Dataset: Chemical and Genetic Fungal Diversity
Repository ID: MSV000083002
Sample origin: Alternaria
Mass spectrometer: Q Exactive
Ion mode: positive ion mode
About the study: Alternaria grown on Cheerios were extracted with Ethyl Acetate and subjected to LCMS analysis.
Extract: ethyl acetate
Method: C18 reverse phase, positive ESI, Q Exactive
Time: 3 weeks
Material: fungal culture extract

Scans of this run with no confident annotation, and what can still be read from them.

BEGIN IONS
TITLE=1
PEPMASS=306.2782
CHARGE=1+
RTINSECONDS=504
69.0698 3 C5H9+
81.0333 3 C5H5O+
81.0697 5 C6H9+
95.0489 3 C6H7O+
95.0853 3 C7H11+
98.0598 3 C5H8NO+
109.0646 9 C7H9O+
137.0594 15
165.1270 8 C11H17O+
306.2783 100 C20H36NO+ precursor
END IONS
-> Best ion formula, uncertain: C20H36NO+. This ion alone may not settle the call. (p = 0.77)

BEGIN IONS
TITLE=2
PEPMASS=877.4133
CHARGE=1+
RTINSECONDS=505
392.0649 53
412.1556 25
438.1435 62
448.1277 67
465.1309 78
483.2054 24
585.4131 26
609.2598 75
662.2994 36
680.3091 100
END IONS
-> No confident match or formula.

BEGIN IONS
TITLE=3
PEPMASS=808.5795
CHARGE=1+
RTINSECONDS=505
69.0698 8 C5H9+
81.0697 9 C6H9+
86.0962 45 C5H12N+
95.0853 11 C7H11+
146.9814 100 C2H5NaO4P+
184.0730 8
603.5332 9
625.5145 26
749.5059 21 C41H75NaO8P+ (loss of C3H9N)
808.5820 27 C44H84NNaO8P+ precursor
END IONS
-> Likely formula C44H84NO8P ([M+Na]+, ion C44H84NNaO8P+). Likely class: Glycerophospholipids. (p = 0.72)

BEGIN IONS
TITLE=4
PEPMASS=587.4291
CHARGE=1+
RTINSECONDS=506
67.0542 27 C5H7+
81.0697 34 C6H9+
93.0697 22 C7H9+
95.0853 21 C7H11+
107.0853 18 C8H11+
109.0646 39 C7H9O+
137.0595 73 C8H9O2+
165.1270 38 C11H17O+
277.2156 31 C18H29O2+
293.2104 100 C18H29O3+
END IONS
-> Best ion formula, uncertain: C36H59O6+. (p = 0.81)

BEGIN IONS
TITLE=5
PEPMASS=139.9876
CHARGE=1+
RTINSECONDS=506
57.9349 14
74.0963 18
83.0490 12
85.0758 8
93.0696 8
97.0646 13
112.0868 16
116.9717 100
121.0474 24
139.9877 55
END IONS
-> Unassigned.

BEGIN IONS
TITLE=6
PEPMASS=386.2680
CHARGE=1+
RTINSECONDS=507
95.0853 12 C7H11+
170.1172 50 C9H16NO2+
173.1321 30 C13H17+
187.1478 17 C14H19+
191.1791 18 C14H23+
196.0962 13 C10H14NO3+
196.1329 28 C11H18NO2+
214.1069 100
368.2578 60 C24H34NO2+ (loss of H2O)
386.2682 97 C24H36NO3+ precursor
END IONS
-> Likely formula C24H35NO3 ([M+H]+, ion C24H36NO3+). (p = 0.90)

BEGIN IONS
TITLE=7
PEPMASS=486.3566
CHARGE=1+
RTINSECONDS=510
69.0698 20 C5H9+
83.0854 8 C6H11+
109.0646 11 C7H9O+
125.1323 6 C9H17+
149.1322 21 C11H17+
191.1063 12 C12H15O2+
219.2103 7 C16H27+
315.2310 100 C21H31O2+
316.2344 14
446.2553 12
END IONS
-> Best ion formula, uncertain: C30H48NO4+. This ion alone may not settle the call. (p = 0.84)

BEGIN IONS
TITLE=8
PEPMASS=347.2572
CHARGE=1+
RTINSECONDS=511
57.0701 22 C4H9+
69.0698 96 C5H9+
83.0853 34 C6H11+
95.0853 23 C7H11+
107.0853 24 C8H11+
125.1322 22 C9H17+
149.1322 91 C11H17+
191.1063 38 C12H15O2+
219.2103 22 C16H27+
315.2310 100 C21H31O2+ (loss of CH4O)
END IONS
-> Likely formula C22H34O3 ([M+H]+, ion C22H35O3+). (p = 0.82).
Structure candidates for C22H34O3 [M+H]+, most likely first: Volemolide, COC12CCC3(C)C(CCC3C(C)C=CC(C)C(C)C)C1=CC(=O)O2: 0.43 | COC(=O)C1=CC(=O)CCC2(C)C1CCC2C(C)C=CC(C)C(C)C: 0.06 | Demethylincisterol A5, CC(=CC(C)C1CCC2C3=CC(=O)OC3(O)CCC21C)C(C)C(C)C: 0.04 | other: 0.47

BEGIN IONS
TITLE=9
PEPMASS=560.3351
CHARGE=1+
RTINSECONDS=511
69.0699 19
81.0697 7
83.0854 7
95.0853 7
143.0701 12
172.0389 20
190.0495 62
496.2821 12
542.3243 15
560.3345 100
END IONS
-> Ranked ion formulas (unconfirmed): C35H46NO5+ 0.88. Assuming C35H46NO5+: fragment formulas: 542.3243 C35H44NO4+, 496.2821 C33H38NO3+, 190.0495 C10H8NO3+, 172.0389 C10H6NO2+, 143.0701 C7H11O3+, 95.0853 C7H11+, 83.0854 C6H11+, 81.0697 C6H9+, 69.0699 C5H9+. Losses from the precursor: H2O to 542.3243.

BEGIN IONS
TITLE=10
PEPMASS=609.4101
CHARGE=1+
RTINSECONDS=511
95.0853 1
309.2785 1
313.1767 17 C18H26NaO3+
314.1799 2
315.1920 2
331.1870 100 C18H28NaO4+
332.1904 10
333.2026 7 C18H30NaO4+
465.1307 1
609.4077 4 C36H58NaO6+ precursor
END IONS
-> Best ion formula, uncertain: C36H58NaO6+. (p = 0.51)

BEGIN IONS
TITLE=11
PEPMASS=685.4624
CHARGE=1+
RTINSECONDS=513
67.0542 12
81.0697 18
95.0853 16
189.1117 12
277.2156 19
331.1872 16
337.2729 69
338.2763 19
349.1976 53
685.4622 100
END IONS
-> Ranked ion formulas (unconfirmed): C39H66NaO8+ 0.11. By mass alone: 95.0853 C7H11+, 81.0697 C6H9+, 67.0542 C5H7+.

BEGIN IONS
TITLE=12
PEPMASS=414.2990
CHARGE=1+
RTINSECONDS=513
69.0698 20 C5H9+
119.0853 11 C9H11+
170.1172 38 C9H16NO2+
182.1173 15 C10H16NO2+
187.1479 11 C14H19+
196.1330 14 C11H18NO2+
214.1069 100
215.1103 13
396.2888 44 C26H38NO2+ (loss of H2O)
414.2992 66 C26H40NO3+ precursor
END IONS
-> Likely formula C26H39NO3 ([M+H]+, ion C26H40NO3+). (p = 0.99).
Structure candidates for C26H39NO3 [M+H]+, most likely first: CC=C(C)C1C=CC2CC(C)CC(C)C2C1C(O)=C1C(=O)C(C(C)CC)N(C)C1=O: 0.28 | Trichobotrysin E, CC=C(C)C1C(C)=CC2CCCC(C)C2C1C(O)=C1C(=O)C(C(C)CC)N(C)C1=O: 0.17 | other: 0.55

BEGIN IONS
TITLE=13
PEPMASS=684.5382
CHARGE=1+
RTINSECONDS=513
67.0542 14 C5H7+
81.0697 20 C6H9+
95.0853 18 C7H11+
109.1010 11 C8H13+
125.0958 11 C8H13O+
189.1118 14 C9H17O4+
277.2156 25 C18H29O2+
337.2728 100 C21H37O3+
338.2762 12
349.1975 32
END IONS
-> Best ion formula, uncertain: C39H74NO8+. A better scan would help confirm this. (p = 0.69)

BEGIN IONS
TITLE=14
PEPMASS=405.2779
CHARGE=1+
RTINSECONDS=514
57.0701 12 C4H9+
69.0698 57 C5H9+
83.0854 18 C6H11+
237.1269 18 C17H17O+
263.1424 17 C19H19O+
277.1581 23 C20H21O+
279.1374 12 C19H19O2+
280.1449 25 C19H20O2+•
281.1521 15 C19H21O2+
405.2777 100 C28H37O2+ precursor
END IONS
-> Best ion formula, uncertain: C28H37O2+. (p = 0.55)

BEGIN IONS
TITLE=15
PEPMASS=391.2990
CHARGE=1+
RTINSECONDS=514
57.0701 21 C4H9+
69.0698 100 C5H9+
83.0854 25 C6H11+
109.1010 11 C8H13+
149.0231 32
173.0958 12 C12H13O+
265.1584 15 C19H21O+
266.1659 23 C19H22O+•
267.1730 13 C19H23O+
391.2985 91 C28H39O+ precursor
END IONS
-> Best ion formula, uncertain: C28H39O+. Possibly formed in the source. (p = 0.58)

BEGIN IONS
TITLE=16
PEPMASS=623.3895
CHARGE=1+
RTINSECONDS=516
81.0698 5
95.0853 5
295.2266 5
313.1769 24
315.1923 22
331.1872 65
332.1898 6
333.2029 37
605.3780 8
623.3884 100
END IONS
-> Losses from the precursor: H2O to 605.3780. By mass alone: 95.0853 C7H11+, 81.0698 C6H9+.

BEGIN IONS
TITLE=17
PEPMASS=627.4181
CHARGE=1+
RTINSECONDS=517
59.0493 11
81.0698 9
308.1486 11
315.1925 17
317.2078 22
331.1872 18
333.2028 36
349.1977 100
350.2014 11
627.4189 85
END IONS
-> By mass alone: 81.0698 C6H9+, 59.0493 C3H7O+.

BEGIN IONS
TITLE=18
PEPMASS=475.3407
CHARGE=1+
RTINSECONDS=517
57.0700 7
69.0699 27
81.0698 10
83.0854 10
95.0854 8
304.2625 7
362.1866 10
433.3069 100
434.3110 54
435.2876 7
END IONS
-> Best ion formula, uncertain: C29H47O5+. Much of the strong signal is not assigned to this ion.

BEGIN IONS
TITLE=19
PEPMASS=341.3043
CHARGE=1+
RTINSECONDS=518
57.0337 11 C3H5O+
57.0701 41 C4H9+
71.0855 35 C5H11+
81.0698 13 C6H9+
83.0854 11 C6H11+
85.1010 23 C6H13+
95.0854 20 C7H11+
97.1010 10 C7H13+
109.1010 10 C8H13+
341.3042 100 C21H41O3+ precursor
END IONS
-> Likely the lipid MG 18:0 (C21H42O4, [M+H-H2O]+). (p = 0.81)

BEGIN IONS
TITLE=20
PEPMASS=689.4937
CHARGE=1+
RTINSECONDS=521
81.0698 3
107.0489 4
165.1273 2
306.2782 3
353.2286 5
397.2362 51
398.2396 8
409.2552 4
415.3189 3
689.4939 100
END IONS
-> Best ion formula, uncertain: C39H70NaO8+. The call may need more than this one scan.

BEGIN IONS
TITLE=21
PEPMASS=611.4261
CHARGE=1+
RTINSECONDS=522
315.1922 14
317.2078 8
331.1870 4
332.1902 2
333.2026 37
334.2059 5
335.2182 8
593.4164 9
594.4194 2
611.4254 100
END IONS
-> Ranked ion formulas (unconfirmed): C34H63N2O3S2+ 0.29. Losses from the precursor: H2O to 593.4164.

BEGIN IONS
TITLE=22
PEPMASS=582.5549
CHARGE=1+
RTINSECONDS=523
81.0697 4 C6H9+
102.0912 8 C5H12NO+
123.1165 9 C9H15+
127.1115 5 C8H15O+
184.1692 100 C11H22NO+
185.1727 6
311.2936 11 C20H39O2+
368.3512 26 C23H46NO2+
382.3668 5 C24H48NO2+
582.5547 78 C35H72N3O3+ precursor
END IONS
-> Best ion formula, uncertain: C35H72N3O3+. A better scan would help confirm this. (p = 0.71)

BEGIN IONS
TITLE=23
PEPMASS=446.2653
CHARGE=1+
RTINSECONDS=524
57.0701 4 C4H9+
69.0699 16 C5H9+
81.0698 3 C6H9+
83.0854 5 C6H11+
95.0853 4 C7H11+
143.0701 3 C7H11O3+
285.1846 3 C19H25O2+
405.2756 11
427.3241 3
446.2648 100 C27H37NNaO3+ precursor
END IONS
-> Likely formula C27H37NO3 ([M+Na]+, ion C27H37NNaO3+). This ion alone may not settle the call. (p = 0.74)

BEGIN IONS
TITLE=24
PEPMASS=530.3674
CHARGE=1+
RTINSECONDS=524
163.0751 39 C10H11O2+
179.0701 45 C10H11O3+
181.0492 68 C9H9O4+
207.0647 53 C11H11O4+
209.0805 34 C11H13O4+
235.0598 29 C12H11O5+
253.0702 100 C12H13O6+
263.1273 56 C15H19O4+
281.1378 27 C15H21O5+
309.1328 45
END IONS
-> Likely formula C28H48O8 ([M+NH4]+, ion C28H52NO8+). (p = 0.86)

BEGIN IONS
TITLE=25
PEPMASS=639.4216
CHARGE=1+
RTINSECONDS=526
81.0697 4 C6H9+
315.1924 12 C18H28NaO3+
317.2086 4 C18H30NaO3+
333.2034 5 C18H30NaO4+
347.2183 30 C19H32NaO4+
361.2337 5 C20H34NaO4+
437.3007 4 C27H42NaO3+
607.3960 4 C36H56NaO6+ (loss of CH4O)
621.4098 6 C37H58NaO6+ (loss of H2O)
639.4190 100 C37H60NaO7+ precursor
END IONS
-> Best ion formula, uncertain: C37H60NaO7+. This ion alone may not settle the call. (p = 0.82)

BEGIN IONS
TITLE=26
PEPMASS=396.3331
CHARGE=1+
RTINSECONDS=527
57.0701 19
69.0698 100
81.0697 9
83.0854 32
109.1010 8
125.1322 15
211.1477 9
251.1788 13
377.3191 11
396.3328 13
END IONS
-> Best ion formula, uncertain: C28H43O+. The selected precursor is its M+1 isotope peak. (p = 0.87)

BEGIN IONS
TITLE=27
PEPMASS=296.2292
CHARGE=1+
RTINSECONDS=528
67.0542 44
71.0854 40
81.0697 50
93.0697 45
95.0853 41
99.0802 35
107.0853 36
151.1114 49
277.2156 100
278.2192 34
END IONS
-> Likely formula C18H30O3 ([M+H]+, ion C18H31O3+). The selected precursor is its M+1 isotope peak. (p = 0.74)

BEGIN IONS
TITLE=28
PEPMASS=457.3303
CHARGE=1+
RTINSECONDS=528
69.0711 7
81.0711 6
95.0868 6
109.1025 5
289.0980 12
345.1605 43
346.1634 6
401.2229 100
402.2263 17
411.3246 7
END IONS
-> The ion is C29H45O4+. A better scan would help confirm this. Much of the strong signal is not assigned to this ion.

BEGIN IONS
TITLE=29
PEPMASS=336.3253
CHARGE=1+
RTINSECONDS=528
67.0542 46 C5H7+
69.0698 66 C5H9+
81.0697 84 C6H9+
83.0853 63 C6H11+
95.0853 93 C7H11+
97.1010 52 C7H13+
109.1010 64 C8H13+
301.2880 38 C22H37+ (loss of H2O + NH3)
319.2986 100 C22H39O+ (loss of NH3)
336.3251 62 C22H42NO+ precursor
END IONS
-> Tentatively the lipid FA 22:2 amide (C22H41NO, [M+H]+). (p = 0.92)

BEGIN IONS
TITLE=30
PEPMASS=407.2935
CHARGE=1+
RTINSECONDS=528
69.0698 83 C5H9+
83.0853 77 C6H11+
95.0853 25 C7H11+
107.0853 21 C8H11+
133.1009 20 C10H13+
154.0495 56
173.0957 39 C12H13O+
199.1113 21 C14H15O+
210.1122 43
407.2931 100 C28H39O2+ precursor
END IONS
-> Best ion formula, uncertain: C28H39O2+. A better scan would help confirm this. (p = 0.86)
